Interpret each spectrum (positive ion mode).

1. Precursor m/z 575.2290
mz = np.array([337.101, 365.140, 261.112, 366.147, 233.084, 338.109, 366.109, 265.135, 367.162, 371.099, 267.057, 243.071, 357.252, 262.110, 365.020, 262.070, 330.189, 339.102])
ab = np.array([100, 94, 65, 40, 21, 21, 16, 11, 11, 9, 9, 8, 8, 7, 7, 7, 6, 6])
Tentative composition C31H36NaO9+. This scan alone may not settle the call. Retention 3.4 min.
Fragment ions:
- 243.071 C7H15O9+
- 337.101 C18H18NaO5+

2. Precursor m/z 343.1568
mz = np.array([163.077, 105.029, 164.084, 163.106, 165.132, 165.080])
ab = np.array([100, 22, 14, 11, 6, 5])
Tentatively Di(propylene glycol) dibenzoate, CC(COCC(C)OC(=O)c1ccccc1)OC(=O)c1ccccc1 (C20H22O5, [M+H]+). This scan alone may not settle the call. Retention 3.6 min.
Fragment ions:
- 163.077 C10H11O2+ (C10H12O3 lost)
Structure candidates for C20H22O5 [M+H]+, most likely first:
- Di(propylene glycol) dibenzoate, CC(COCC(C)OC(=O)c1ccccc1)OC(=O)c1ccccc1 (0.54)
- 2-(2-benzoyloxypropoxy)propyl benzoate, CC(COC(=O)c1ccccc1)OCC(C)OC(=O)c1ccccc1 (0.05)
- none of these (0.41)

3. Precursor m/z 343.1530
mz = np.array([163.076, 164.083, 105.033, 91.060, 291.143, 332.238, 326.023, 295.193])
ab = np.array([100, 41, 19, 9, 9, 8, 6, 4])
Tentatively Di(propylene glycol) dibenzoate, CC(COCC(C)OC(=O)c1ccccc1)OC(=O)c1ccccc1 (C20H22O5, [M+H]+). Retention 0.9 min.
Fragment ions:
- 105.033 C7H5O+
- 163.076 C10H11O2+ (C10H12O3 lost)
Structure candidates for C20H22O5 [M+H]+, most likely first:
- Di(propylene glycol) dibenzoate, CC(COCC(C)OC(=O)c1ccccc1)OC(=O)c1ccccc1 (0.60)
- 2-(2-benzoyloxypropoxy)propyl benzoate, CC(COC(=O)c1ccccc1)OCC(C)OC(=O)c1ccccc1 (0.11)
- 3-(3-benzoyloxypropoxy)propyl benzoate, O=C(OCCCOCCCOC(=O)c1ccccc1)c1ccccc1 (0.10)
- 2-(1-benzoyloxypropan-2-yloxy)propyl benzoate, CC(COC(=O)c1ccccc1)OC(C)COC(=O)c1ccccc1 (0.09)
- none of these (0.10)

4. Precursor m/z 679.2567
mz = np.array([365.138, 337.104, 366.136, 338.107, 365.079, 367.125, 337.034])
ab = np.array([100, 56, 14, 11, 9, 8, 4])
Ranked ion formulas (unconfirmed): C26H48O18P+ 0.08. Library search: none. Retention 1.6 min.

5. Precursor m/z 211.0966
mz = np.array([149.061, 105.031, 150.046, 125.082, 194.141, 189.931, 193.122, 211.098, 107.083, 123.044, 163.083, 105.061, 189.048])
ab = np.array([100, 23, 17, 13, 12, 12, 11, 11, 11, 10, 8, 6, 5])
Likely 2-(2-Hydroxyethoxy)ethyl benzoate, O=C(OCCOCCO)c1ccccc1 (C11H14O4, [M+H]+). This scan alone may not settle the call. Retention 3.9 min.
Fragment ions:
- 123.044 C7H7O2+ (C4H8O2 lost)
- 149.061 C9H9O2+ (C2H6O2 lost)
- 211.098 C11H15O4+ precursor
Structure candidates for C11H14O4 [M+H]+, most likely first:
- 2-(2-Hydroxyethoxy)ethyl benzoate, O=C(OCCOCCO)c1ccccc1 (0.76)
- none of these (0.24)

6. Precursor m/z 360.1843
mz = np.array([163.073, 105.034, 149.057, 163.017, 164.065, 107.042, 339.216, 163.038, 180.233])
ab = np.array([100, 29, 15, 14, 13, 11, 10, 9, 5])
[M+NH4]+ of C20H22O5; a weak lead is Di(propylene glycol) dibenzoate, CC(COCC(C)OC(=O)c1ccccc1)OC(=O)c1ccccc1 or something close to it. Class: Benzene and substituted derivatives. Retention 2.2 min.
Fragment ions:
- 105.034 C7H5O+
- 163.038 C9H7O3+ (C11H19NO2 lost)
- 163.073 C10H11O2+ (C10H15NO3 lost)
Structure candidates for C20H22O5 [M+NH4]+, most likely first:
- Di(propylene glycol) dibenzoate, CC(COCC(C)OC(=O)c1ccccc1)OC(=O)c1ccccc1 (0.45)
- 2-(2-benzoyloxypropoxy)propyl benzoate, CC(COC(=O)c1ccccc1)OCC(C)OC(=O)c1ccccc1 (0.16)
- 2-(1-benzoyloxypropan-2-yloxy)propyl benzoate, CC(COC(=O)c1ccccc1)OC(C)COC(=O)c1ccccc1 (0.10)
- 3-(3-benzoyloxypropoxy)propyl benzoate, O=C(OCCCOCCCOC(=O)c1ccccc1)c1ccccc1 (0.08)
- none of these (0.21)

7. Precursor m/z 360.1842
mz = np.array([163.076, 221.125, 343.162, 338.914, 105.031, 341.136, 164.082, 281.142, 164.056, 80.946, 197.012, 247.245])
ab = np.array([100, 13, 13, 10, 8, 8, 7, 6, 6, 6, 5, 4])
Tentatively Di(propylene glycol) dibenzoate, CC(COCC(C)OC(=O)c1ccccc1)OC(=O)c1ccccc1 (C20H22O5, [M+NH4]+). Retention 2.5 min.
Fragment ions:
- 163.076 C10H11O2+ (C10H15NO3 lost)
- 164.056 C5H10NO5+ (C15H16 lost)
Structure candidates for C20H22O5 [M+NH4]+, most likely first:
- Di(propylene glycol) dibenzoate, CC(COCC(C)OC(=O)c1ccccc1)OC(=O)c1ccccc1 (0.57)
- 2-(2-benzoyloxypropoxy)propyl benzoate, CC(COC(=O)c1ccccc1)OCC(C)OC(=O)c1ccccc1 (0.12)
- 2-(1-benzoyloxypropan-2-yloxy)propyl benzoate, CC(COC(=O)c1ccccc1)OC(C)COC(=O)c1ccccc1 (0.06)
- 3-(3-benzoyloxypropoxy)propyl benzoate, O=C(OCCCOCCCOC(=O)c1ccccc1)c1ccccc1 (0.04)
- none of these (0.21)

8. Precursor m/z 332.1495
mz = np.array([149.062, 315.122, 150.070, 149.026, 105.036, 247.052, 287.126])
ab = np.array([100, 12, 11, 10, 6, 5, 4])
The ion is C18H22NO5+. This scan alone may not settle the call. Some main peaks are unassigned, so the spectrum may be mixed. Retention 2.0 min.

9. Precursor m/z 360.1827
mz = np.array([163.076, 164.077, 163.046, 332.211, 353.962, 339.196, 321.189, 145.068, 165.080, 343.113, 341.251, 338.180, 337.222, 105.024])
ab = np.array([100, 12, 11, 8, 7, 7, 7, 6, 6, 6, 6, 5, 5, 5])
[M+NH4]+ of C20H22O5; a weak lead is Di(propylene glycol) dibenzoate, CC(COCC(C)OC(=O)c1ccccc1)OC(=O)c1ccccc1 or something close to it. This scan alone may not settle the call. Retention 1.7 min.
Fragment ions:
- 163.076 C10H11O2+ (C10H15NO3 lost)
Structure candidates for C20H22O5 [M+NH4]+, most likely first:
- Di(propylene glycol) dibenzoate, CC(COCC(C)OC(=O)c1ccccc1)OC(=O)c1ccccc1 (0.26)
- 2-(2-benzoyloxypropoxy)propyl benzoate, CC(COC(=O)c1ccccc1)OCC(C)OC(=O)c1ccccc1 (0.09)
- 2-(1-benzoyloxypropan-2-yloxy)propyl benzoate, CC(COC(=O)c1ccccc1)OC(C)COC(=O)c1ccccc1 (0.08)
- 3-(3-benzoyloxypropoxy)propyl benzoate, O=C(OCCCOCCCOC(=O)c1ccccc1)c1ccccc1 (0.06)
- none of these (0.51)

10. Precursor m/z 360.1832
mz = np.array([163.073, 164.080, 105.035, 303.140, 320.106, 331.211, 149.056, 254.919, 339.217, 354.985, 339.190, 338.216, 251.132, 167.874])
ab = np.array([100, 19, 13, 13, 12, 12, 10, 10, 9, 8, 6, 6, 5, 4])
Tentative composition C20H26NO5+. This scan alone may not settle the call. Some main peaks are unassigned, so the spectrum may be mixed. Retention 2.5 min.

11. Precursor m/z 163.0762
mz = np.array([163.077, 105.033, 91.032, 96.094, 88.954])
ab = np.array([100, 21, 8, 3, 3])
Tentative composition C10H11O2+. Retention 3.1 min.
Fragment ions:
- 105.033 C7H5O+ (C3H6O lost)
- 163.077 C10H11O2+ precursor
Structure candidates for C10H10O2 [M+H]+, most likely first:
- Benzoylacetone, CC(=O)CC(=O)c1ccccc1 (0.30)
- Allyl benzoate, C=CCOC(=O)c1ccccc1 (0.04)
- none of these (0.66)

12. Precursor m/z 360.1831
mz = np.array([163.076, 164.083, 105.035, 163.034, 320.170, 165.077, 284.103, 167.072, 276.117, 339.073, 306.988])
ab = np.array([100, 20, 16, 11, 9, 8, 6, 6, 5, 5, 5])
Tentatively Di(propylene glycol) dibenzoate, CC(COCC(C)OC(=O)c1ccccc1)OC(=O)c1ccccc1 (C20H22O5, [M+NH4]+). Retention 2.2 min.
Fragment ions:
- 105.035 C7H5O+
- 163.076 C10H11O2+ (C10H15NO3 lost)
- 165.077 C6H13O5+ (C14H13N lost)
- 167.072 C9H11O3+ (C11H15NO2 lost)
Structure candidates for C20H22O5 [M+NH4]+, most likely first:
- Di(propylene glycol) dibenzoate, CC(COCC(C)OC(=O)c1ccccc1)OC(=O)c1ccccc1 (0.60)
- 2-(2-benzoyloxypropoxy)propyl benzoate, CC(COC(=O)c1ccccc1)OCC(C)OC(=O)c1ccccc1 (0.14)
- 2-(1-benzoyloxypropan-2-yloxy)propyl benzoate, CC(COC(=O)c1ccccc1)OC(C)COC(=O)c1ccccc1 (0.06)
- 3-(3-benzoyloxypropoxy)propyl benzoate, O=C(OCCCOCCCOC(=O)c1ccccc1)c1ccccc1 (0.04)
- none of these (0.16)

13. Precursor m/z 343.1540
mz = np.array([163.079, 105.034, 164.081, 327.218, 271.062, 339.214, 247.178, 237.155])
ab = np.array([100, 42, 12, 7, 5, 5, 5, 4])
The ion is C20H23O5+. This scan alone may not settle the call. Some main peaks are unassigned, so the spectrum may be mixed. Retention 0.8 min.

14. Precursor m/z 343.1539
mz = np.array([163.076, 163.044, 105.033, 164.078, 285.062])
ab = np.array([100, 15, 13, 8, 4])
Tentatively Di(propylene glycol) dibenzoate, CC(COCC(C)OC(=O)c1ccccc1)OC(=O)c1ccccc1 (C20H22O5, [M+H]+). Retention 1.9 min.
Fragment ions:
- 105.033 C7H5O+
- 163.076 C10H11O2+ (C10H12O3 lost)
Structure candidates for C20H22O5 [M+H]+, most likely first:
- Di(propylene glycol) dibenzoate, CC(COCC(C)OC(=O)c1ccccc1)OC(=O)c1ccccc1 (0.60)
- 2-(2-benzoyloxypropoxy)propyl benzoate, CC(COC(=O)c1ccccc1)OCC(C)OC(=O)c1ccccc1 (0.11)
- 3-(3-benzoyloxypropoxy)propyl benzoate, O=C(OCCCOCCCOC(=O)c1ccccc1)c1ccccc1 (0.10)
- 2-(1-benzoyloxypropan-2-yloxy)propyl benzoate, CC(COC(=O)c1ccccc1)OC(C)COC(=O)c1ccccc1 (0.09)
- none of these (0.10)

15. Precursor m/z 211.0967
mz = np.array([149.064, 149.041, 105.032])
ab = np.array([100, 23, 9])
Tentative composition C11H15O4+. Some main peaks are unassigned, so the spectrum may be mixed. Retention 3.1 min.

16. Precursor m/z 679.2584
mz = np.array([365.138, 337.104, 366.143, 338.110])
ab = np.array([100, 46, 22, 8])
Ranked ion formulas (unconfirmed): C33H43O15+ 0.38. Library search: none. Retention 2.2 min.

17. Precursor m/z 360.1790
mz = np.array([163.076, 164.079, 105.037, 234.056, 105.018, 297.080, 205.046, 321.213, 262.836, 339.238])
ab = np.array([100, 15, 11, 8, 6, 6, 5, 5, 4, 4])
Likely Di(propylene glycol) dibenzoate, CC(COCC(C)OC(=O)c1ccccc1)OC(=O)c1ccccc1 or a close isomer (C20H22O5, [M+NH4]+). This scan alone may not settle the call. Retention 3.4 min.
Fragment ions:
- 105.018 C3H5O4+
- 163.076 C10H11O2+ (C10H15NO3 lost)
Structure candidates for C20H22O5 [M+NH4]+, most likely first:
- Di(propylene glycol) dibenzoate, CC(COCC(C)OC(=O)c1ccccc1)OC(=O)c1ccccc1 (0.46)
- 2-(2-benzoyloxypropoxy)propyl benzoate, CC(COC(=O)c1ccccc1)OCC(C)OC(=O)c1ccccc1 (0.19)
- 2-(1-benzoyloxypropan-2-yloxy)propyl benzoate, CC(COC(=O)c1ccccc1)OC(C)COC(=O)c1ccccc1 (0.09)
- 3-(3-benzoyloxypropoxy)propyl benzoate, O=C(OCCCOCCCOC(=O)c1ccccc1)c1ccccc1 (0.08)
- none of these (0.18)

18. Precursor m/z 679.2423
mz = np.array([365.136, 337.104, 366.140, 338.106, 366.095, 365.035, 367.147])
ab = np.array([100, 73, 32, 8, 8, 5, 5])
Ranked ion formulas (unconfirmed): C29H43O18+ 0.50. If right, neutral C29H42O18, [M+H]+. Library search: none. Retention 1.6 min.

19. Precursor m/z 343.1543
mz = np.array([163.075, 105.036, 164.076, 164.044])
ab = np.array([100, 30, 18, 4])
Tentatively Di(propylene glycol) dibenzoate, CC(COCC(C)OC(=O)c1ccccc1)OC(=O)c1ccccc1 (C20H22O5, [M+H]+). This scan alone may not settle the call. Retention 3.0 min.
Fragment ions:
- 163.075 C10H11O2+ (C10H12O3 lost)
Structure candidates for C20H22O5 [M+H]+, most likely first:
- Di(propylene glycol) dibenzoate, CC(COCC(C)OC(=O)c1ccccc1)OC(=O)c1ccccc1 (0.50)
- 2-(2-benzoyloxypropoxy)propyl benzoate, CC(COC(=O)c1ccccc1)OCC(C)OC(=O)c1ccccc1 (0.06)
- 3-(3-benzoyloxypropoxy)propyl benzoate, O=C(OCCCOCCCOC(=O)c1ccccc1)c1ccccc1 (0.04)
- none of these (0.40)

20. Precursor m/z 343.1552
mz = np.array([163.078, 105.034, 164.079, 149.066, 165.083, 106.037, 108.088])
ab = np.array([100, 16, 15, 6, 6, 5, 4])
The ion is C20H23O5+. This scan alone may not settle the call. Some main peaks are unassigned, so the spectrum may be mixed. Retention 2.0 min.

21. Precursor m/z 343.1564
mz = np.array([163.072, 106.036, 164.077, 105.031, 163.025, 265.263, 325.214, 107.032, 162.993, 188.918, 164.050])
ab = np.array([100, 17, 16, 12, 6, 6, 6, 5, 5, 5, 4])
Tentative composition C20H23O5+. This scan alone may not settle the call. Some main peaks are unassigned, so the spectrum may be mixed. Retention 3.1 min.

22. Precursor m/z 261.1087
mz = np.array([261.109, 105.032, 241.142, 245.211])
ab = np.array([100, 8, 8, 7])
The ion is C13H18NaO4+. This ion alone may not settle the call. Retention 3.0 min.

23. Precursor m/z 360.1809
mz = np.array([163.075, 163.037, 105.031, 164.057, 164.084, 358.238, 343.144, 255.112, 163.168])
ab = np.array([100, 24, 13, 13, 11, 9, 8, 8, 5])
Likely Di(propylene glycol) dibenzoate, CC(COCC(C)OC(=O)c1ccccc1)OC(=O)c1ccccc1 or a close isomer (C20H22O5, [M+NH4]+). Retention 1.0 min.
Fragment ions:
- 163.075 C10H11O2+ (C10H15NO3 lost)
- 164.057 C5H10NO5+ (C15H16 lost)
Structure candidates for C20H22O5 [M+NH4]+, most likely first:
- Di(propylene glycol) dibenzoate, CC(COCC(C)OC(=O)c1ccccc1)OC(=O)c1ccccc1 (0.50)
- 2-(2-benzoyloxypropoxy)propyl benzoate, CC(COC(=O)c1ccccc1)OCC(C)OC(=O)c1ccccc1 (0.21)
- 2-(1-benzoyloxypropan-2-yloxy)propyl benzoate, CC(COC(=O)c1ccccc1)OC(C)COC(=O)c1ccccc1 (0.11)
- 3-(3-benzoyloxypropoxy)propyl benzoate, O=C(OCCCOCCCOC(=O)c1ccccc1)c1ccccc1 (0.09)
- none of these (0.09)

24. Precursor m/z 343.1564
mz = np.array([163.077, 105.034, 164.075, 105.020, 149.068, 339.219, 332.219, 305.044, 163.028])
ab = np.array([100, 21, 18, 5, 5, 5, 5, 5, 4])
Tentatively Di(propylene glycol) dibenzoate, CC(COCC(C)OC(=O)c1ccccc1)OC(=O)c1ccccc1 (C20H22O5, [M+H]+). This scan alone may not settle the call. Retention 1.9 min.
Fragment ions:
- 105.020 C3H5O4+
- 105.034 C7H5O+
- 163.077 C10H11O2+ (C10H12O3 lost)
Structure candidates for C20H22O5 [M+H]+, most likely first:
- Di(propylene glycol) dibenzoate, CC(COCC(C)OC(=O)c1ccccc1)OC(=O)c1ccccc1 (0.57)
- 2-(2-benzoyloxypropoxy)propyl benzoate, CC(COC(=O)c1ccccc1)OCC(C)OC(=O)c1ccccc1 (0.10)
- 3-(3-benzoyloxypropoxy)propyl benzoate, O=C(OCCCOCCCOC(=O)c1ccccc1)c1ccccc1 (0.09)
- 2-(1-benzoyloxypropan-2-yloxy)propyl benzoate, CC(COC(=O)c1ccccc1)OC(C)COC(=O)c1ccccc1 (0.08)
- none of these (0.16)

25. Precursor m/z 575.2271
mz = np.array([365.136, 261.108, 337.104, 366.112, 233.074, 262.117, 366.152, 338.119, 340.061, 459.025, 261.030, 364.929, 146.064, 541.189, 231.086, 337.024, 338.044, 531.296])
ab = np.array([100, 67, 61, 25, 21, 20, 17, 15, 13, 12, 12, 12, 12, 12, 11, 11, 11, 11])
Likely formula C31H36O9 ([M+Na]+, ion C31H36NaO9+). This scan alone may not settle the call. Retention 3.2 min.
Fragment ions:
- 261.108 C13H18NaO4+

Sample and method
Mass spectrometer: maXis
Study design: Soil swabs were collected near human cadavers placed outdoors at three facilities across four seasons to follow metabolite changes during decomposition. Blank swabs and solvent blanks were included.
Run type: blank
Method: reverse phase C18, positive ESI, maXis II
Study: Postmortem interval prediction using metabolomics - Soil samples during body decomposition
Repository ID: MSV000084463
